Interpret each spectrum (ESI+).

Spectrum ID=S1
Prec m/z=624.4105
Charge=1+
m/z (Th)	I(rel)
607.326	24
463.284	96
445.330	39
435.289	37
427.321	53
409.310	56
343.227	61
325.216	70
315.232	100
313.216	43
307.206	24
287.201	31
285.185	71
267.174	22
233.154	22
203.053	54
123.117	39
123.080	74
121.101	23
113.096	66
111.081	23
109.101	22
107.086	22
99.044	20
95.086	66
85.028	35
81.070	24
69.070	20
Fragments with one fitting formula: 123.080 C8H11O+, 113.096 C7H13O+, 111.081 C7H11O+, 109.101 C8H13+, 107.086 C8H11+, 99.044 C5H7O2+, 95.086 C7H11+, 85.028 C4H5O2+, 81.070 C6H9+, 69.070 C5H9+. Observed at 5.6 min.

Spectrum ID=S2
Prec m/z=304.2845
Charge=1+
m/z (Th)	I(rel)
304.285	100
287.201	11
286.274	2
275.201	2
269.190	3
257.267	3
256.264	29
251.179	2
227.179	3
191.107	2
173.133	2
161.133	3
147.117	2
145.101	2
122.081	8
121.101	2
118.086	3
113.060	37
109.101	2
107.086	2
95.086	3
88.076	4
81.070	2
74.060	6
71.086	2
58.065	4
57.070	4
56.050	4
Tentatively N,N-bis(2-hydroxyethyl)tridecan-1-amine oxide, CCCCCCCCCCCCC[N+]([O-])(CCO)CCO or a related isomer (C17H37NO3, [M+H]+). Observed at 5.6 min.
Peaks: m/z 304.285 C17H38NO3+ precursor; m/z 286.274 C17H36NO2+ (H2O lost); m/z 256.264 C16H34NO+ (CH4O2 lost); m/z 161.133 C12H17+; m/z 147.117 C11H15+; m/z 122.081 C4H12NO3+; m/z 118.086 C5H12NO2+; m/z 113.060 C6H9O2+; m/z 109.101 C8H13+; m/z 107.086 C8H11+; m/z 95.086 C7H11+; m/z 88.076 C4H10NO+; m/z 81.070 C6H9+; m/z 74.060 C3H8NO+; m/z 71.086 C5H11+; m/z 58.065 C3H8N+; m/z 57.070 C4H9+; m/z 56.050 C3H6N+
Structure candidates for C17H37NO3 [M+H]+, most likely first: N,N-bis(2-hydroxyethyl)tridecan-1-amine oxide, CCCCCCCCCCCCC[N+]([O-])(CCO)CCO (56%); other (44%)

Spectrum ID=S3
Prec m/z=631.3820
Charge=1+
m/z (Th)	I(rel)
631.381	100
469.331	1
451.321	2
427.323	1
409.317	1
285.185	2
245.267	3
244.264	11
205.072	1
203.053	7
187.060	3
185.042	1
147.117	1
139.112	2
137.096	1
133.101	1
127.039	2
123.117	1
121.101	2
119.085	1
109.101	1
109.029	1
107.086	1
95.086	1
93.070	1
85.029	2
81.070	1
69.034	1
Ion formula C34H56NaO9+; adduct and structure open. Another ion of the same compound would help confirm this. Observed at 5.7 min.
Peaks: m/z 631.381 C34H56NaO9+ precursor; m/z 409.317 C21H45O7+; m/z 285.185 C19H25O2+; m/z 203.053 C6H12NaO6+; m/z 187.060 C8H11O5+; m/z 185.042 C6H10NaO5+; m/z 147.117 C11H15+; m/z 139.112 C9H15O+; m/z 137.096 C9H13O+; m/z 133.101 C10H13+; m/z 127.039 C6H7O3+; m/z 119.085 C9H11+; m/z 109.101 C8H13+; m/z 109.029 C6H5O2+; m/z 107.086 C8H11+; m/z 95.086 C7H11+; m/z 93.070 C7H9+; m/z 85.029 C4H5O2+; m/z 81.070 C6H9+; m/z 69.034 C4H5O+

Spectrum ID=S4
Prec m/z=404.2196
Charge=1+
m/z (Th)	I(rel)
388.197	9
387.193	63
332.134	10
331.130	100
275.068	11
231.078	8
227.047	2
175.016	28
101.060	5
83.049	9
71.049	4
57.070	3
Reads as metal adduct ion. Observed at 5.7 min.

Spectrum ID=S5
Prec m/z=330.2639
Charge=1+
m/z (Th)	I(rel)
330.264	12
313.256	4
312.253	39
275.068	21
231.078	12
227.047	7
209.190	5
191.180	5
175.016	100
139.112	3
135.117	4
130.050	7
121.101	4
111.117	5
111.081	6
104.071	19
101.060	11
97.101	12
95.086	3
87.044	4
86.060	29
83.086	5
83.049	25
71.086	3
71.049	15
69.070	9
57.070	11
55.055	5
C18H36NO4+; most likely C18H35NO4 as [M+H]+. No structure assigned. Observed at 5.7 min.
Peaks: m/z 330.264 C18H36NO4+ precursor; m/z 312.253 C18H34NO3+ (H2O lost); m/z 209.190 C14H25O+; m/z 130.050 C5H8NO3+; m/z 111.117 C8H15+; m/z 111.081 C7H11O+; m/z 104.071 C4H10NO2+; m/z 101.060 C5H9O2+; m/z 97.101 C7H13+; m/z 86.060 C4H8NO+; m/z 83.086 C6H11+; m/z 83.049 C5H7O+; m/z 71.049 C4H7O+; m/z 69.070 C5H9+; m/z 57.070 C4H9+; m/z 55.055 C4H7+

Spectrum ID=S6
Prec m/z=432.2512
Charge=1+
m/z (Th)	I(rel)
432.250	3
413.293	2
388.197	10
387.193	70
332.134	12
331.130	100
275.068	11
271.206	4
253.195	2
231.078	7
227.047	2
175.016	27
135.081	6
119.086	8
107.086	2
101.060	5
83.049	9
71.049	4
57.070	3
Losses from the precursor: C2H7N to 387.193. Fragments with one fitting formula: 135.081 C9H11O+, 119.086 C9H11+, 83.049 C5H7O+. Ranked ion formulas (unconfirmed): C21H39NO6P+ 0.17. Observed at 5.7 min.

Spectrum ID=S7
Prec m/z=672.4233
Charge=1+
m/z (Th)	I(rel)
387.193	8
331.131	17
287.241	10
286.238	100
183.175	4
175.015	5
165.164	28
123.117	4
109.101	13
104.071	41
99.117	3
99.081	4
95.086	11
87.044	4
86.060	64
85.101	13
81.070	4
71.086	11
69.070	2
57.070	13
Ranked ion formulas (unconfirmed): C35H63NO9P+ 0.65. Under C35H63NO9P+: peaks explained: 387.193 C19H32O6P+, 331.131 C15H24O6P+, 286.238 C16H32NO3+, 183.175 C12H23O+, 175.015 C6H8O4P+, 165.164 C12H21+, 109.101 C8H13+, 104.071 C4H10NO2+, 99.081 C6H11O+, 95.086 C7H11+, 87.044 C4H7O2+, 86.060 C4H8NO+, 85.101 C6H13+, 71.086 C5H11+, 57.070 C4H9+. Observed at 5.7 min.

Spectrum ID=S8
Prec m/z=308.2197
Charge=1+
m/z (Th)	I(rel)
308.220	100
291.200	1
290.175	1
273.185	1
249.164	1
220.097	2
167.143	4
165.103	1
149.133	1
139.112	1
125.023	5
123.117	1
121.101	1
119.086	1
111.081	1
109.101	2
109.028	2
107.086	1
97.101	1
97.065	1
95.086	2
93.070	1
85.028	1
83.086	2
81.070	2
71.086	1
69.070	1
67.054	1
C16H31NNaO3+; most likely C16H31NO3 as [M+Na]+. No structure assigned. Another ion of the same compound would help confirm this. Observed at 5.7 min.
Peaks: m/z 308.220 C16H31NNaO3+ precursor; m/z 167.143 C11H19O+; m/z 149.133 C11H17+; m/z 139.112 C9H15O+; m/z 119.086 C9H11+; m/z 111.081 C7H11O+; m/z 109.101 C8H13+; m/z 109.028 C6H5O2+; m/z 107.086 C8H11+; m/z 97.101 C7H13+; m/z 97.065 C6H9O+; m/z 95.086 C7H11+; m/z 93.070 C7H9+; m/z 85.028 C4H5O2+; m/z 83.086 C6H11+; m/z 81.070 C6H9+; m/z 71.086 C5H11+; m/z 69.070 C5H9+; m/z 67.054 C5H7+

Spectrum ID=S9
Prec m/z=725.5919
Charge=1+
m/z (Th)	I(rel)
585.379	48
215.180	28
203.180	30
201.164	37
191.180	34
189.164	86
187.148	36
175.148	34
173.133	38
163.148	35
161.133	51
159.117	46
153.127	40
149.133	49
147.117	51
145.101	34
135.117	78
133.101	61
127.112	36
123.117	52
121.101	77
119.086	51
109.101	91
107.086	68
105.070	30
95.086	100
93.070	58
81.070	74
Ranked ion formulas (unconfirmed): C43H81O8+ 0.78. Top candidate: [M+H]+ of C43H80O8. Under C43H81O8+: main product ions: 215.180 C16H23+, 203.180 C15H23+, 201.164 C15H21+, 191.180 C14H23+, 189.164 C14H21+, 187.148 C14H19+, 175.148 C13H19+, 173.133 C13H17+, 163.148 C12H19+, 161.133 C12H17+, 159.117 C12H15+, 153.127 C10H17O+, 149.133 C11H17+, 147.117 C11H15+, 145.101 C11H13+, 135.117 C10H15+, 133.101 C10H13+, 127.112 C8H15O+, 119.086 C9H11+, 109.101 C8H13+, 107.086 C8H11+, 105.070 C8H9+, 95.086 C7H11+, 93.070 C7H9+, 81.070 C6H9+. Observed at 5.7 min.

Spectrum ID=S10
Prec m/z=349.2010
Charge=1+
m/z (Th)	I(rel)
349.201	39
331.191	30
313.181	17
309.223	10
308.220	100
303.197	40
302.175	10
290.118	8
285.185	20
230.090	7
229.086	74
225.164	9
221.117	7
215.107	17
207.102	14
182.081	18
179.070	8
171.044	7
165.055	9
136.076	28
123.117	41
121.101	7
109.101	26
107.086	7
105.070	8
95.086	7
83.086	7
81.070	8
C20H29O5+; most likely C20H28O5 as [M+H]+. No structure assigned. Observed at 5.7 min.

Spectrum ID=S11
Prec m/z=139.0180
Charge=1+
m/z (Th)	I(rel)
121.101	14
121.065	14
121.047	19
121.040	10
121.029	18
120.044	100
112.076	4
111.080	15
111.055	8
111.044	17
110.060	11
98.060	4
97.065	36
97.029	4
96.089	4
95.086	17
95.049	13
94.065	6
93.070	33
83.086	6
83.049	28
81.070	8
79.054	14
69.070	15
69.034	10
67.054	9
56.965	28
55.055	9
Reads as calcium adduct ion (CaC4H7N2O+). A better scan would help confirm this. Observed at 5.7 min.

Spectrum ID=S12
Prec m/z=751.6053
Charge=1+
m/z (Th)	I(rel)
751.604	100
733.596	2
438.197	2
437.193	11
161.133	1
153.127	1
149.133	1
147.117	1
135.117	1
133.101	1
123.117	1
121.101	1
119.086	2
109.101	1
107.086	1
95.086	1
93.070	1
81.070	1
Losses from the precursor: H2O to 733.596. Fragments with one fitting formula: 161.133 C12H17+, 149.133 C11H17+, 147.117 C11H15+, 135.117 C10H15+, 133.101 C10H13+, 119.086 C9H11+, 109.101 C8H13+, 107.086 C8H11+, 95.086 C7H11+, 93.070 C7H9+, 81.070 C6H9+. Observed at 5.7 min.

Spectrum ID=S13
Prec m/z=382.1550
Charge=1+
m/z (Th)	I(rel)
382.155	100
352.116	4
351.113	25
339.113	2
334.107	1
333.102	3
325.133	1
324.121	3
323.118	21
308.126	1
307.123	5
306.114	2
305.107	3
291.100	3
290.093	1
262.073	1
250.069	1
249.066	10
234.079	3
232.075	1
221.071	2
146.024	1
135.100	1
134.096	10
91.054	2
[M+H]+ of C24H19N3O2, probably Benzomalvin-A, CN1C(=O)c2ccccc2-n2c(nc3ccccc3c2=O)C1Cc1ccccc1. Likely class: Pyrimidodiazepines. Observed at 5.7 min.
Peaks: m/z 382.155 C24H20N3O2+ precursor; m/z 351.113 C23H15N2O2+ (CH5N lost); m/z 339.113 C22H15N2O2+ (C2H5N lost); m/z 333.102 C23H13N2O+ (CH7NO lost); m/z 325.133 C22H17N2O+ (C2H3NO lost); m/z 323.118 C22H15N2O+ (C2H5NO lost); m/z 307.123 C22H15N2+ (C2H5NO2 lost); m/z 305.107 C22H13N2+ (C2H7NO2 lost); m/z 291.100 C17H13N3O2+•; m/z 249.066 C15H9N2O2+; m/z 234.079 C15H10N2O+•; m/z 221.071 C14H9N2O+; m/z 134.096 C9H12N+; m/z 91.054 C7H7+ benzyl/tropylium
Structure candidates for C24H19N3O2 [M+H]+, most likely first: Benzomalvin-A, CN1C(=O)c2ccccc2-n2c(nc3ccccc3c2=O)C1Cc1ccccc1 (87%); other (13%)

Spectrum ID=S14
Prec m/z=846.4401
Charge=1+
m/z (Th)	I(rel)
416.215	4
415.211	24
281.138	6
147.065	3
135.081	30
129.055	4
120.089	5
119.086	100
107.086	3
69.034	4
Tentatively Dimethyldibenzylidene sorbitol, Cc1ccc(C2OC3COC(c4ccc(C)c(C)c4)OC3C(C(O)CO)O2)cc1C or a related isomer (C24H30O6, [2M+NH4]+). Another ion of the same compound would help confirm this. Observed at 5.8 min.
Peaks: m/z 415.211 C24H31O6+; m/z 281.138 C15H21O5+; m/z 135.081 C9H11O+; m/z 119.086 C9H11+

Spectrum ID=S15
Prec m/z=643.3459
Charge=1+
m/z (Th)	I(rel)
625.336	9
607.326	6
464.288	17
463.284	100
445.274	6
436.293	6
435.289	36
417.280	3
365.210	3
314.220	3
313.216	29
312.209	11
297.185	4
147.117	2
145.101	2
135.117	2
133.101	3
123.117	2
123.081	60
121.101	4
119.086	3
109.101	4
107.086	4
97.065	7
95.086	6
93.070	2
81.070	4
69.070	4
Tentatively Sodagnitin C, C=C(C1=CC(=O)C(C)(C)O1)C1CC=C(C2CCC3C2(C)CCC2C(C)(C)C(=O)C(OC(=O)CC(C)(O)CC(=O)O)CC23C)C(O)O1 or a related isomer (C36H50O10, [M+H]+). Observed at 5.8 min.
Peaks: m/z 625.336 C36H49O9+ (H2O lost); m/z 607.326 C36H47O8+ (2 H2O lost); m/z 463.284 C30H39O4+; m/z 445.274 C30H37O3+; m/z 435.289 C29H39O3+; m/z 313.216 C21H29O2+; m/z 312.209 C21H28O2+•; m/z 123.081 C8H11O+; m/z 109.101 C8H13+; m/z 97.065 C6H9O+; m/z 95.086 C7H11+
Structure candidates for C36H50O10 [M+H]+, most likely first: Sodagnitin C, C=C(C1=CC(=O)C(C)(C)O1)C1CC=C(C2CCC3C2(C)CCC2C(C)(C)C(=O)C(OC(=O)CC(C)(O)CC(=O)O)CC23C)C(O)O1 (32%); other (68%)

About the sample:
Species: Alternaria
Instrument: Q Exactive
Preparation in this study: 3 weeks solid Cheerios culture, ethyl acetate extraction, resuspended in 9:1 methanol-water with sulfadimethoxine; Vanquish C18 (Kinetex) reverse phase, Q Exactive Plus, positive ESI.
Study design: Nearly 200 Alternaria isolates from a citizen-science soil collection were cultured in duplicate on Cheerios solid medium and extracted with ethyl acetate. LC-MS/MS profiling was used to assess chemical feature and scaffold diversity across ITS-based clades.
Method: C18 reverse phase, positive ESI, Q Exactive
Time: 3 weeks
Extract: ethyl acetate
Material: fungal culture extract
Study: Chemical and Genetic Fungal Diversity
